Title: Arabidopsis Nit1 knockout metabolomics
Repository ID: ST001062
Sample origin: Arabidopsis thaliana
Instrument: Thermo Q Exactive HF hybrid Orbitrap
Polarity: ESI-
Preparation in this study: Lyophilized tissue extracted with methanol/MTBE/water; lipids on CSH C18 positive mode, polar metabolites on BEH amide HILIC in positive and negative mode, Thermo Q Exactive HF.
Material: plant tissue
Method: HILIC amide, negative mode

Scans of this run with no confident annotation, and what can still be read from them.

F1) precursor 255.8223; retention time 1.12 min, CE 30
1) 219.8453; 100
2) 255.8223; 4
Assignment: Reads as inorganic or metal-containing ion. A better scan would help confirm this.

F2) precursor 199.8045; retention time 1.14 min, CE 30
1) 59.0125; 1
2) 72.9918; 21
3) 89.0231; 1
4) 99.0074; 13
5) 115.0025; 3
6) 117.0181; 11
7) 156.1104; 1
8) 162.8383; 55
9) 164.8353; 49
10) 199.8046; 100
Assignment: Reads as inorganic or metal-containing ion. A better scan would help confirm this.

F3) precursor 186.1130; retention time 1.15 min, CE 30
1) 57.9744; 10
2) 97.0644; 2
3) 125.0961; 69 = C8H13O- (loss of CH3NO2)
4) 128.0343; 2
5) 139.8721; 2
6) 142.0946; 2
7) 142.1229; 4 = C8H16NO- (loss of CO2)
8) 168.1026; 2
9) 186.1129; 100 = C9H16NO3- precursor
Assignment: Tentatively 9-amino-9-oxononanoic acid, NC(=O)CCCCCCCC(=O)O or a related isomer (C9H17NO3, [M-H]-).
Ranked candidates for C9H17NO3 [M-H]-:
- 9-amino-9-oxononanoic acid, NC(=O)CCCCCCCC(=O)O (0.36)
- 8-amino-2-methyl-8-oxooctanoic acid, CC(CCCCCC(N)=O)C(=O)O (0.04)
- not listed (0.60)
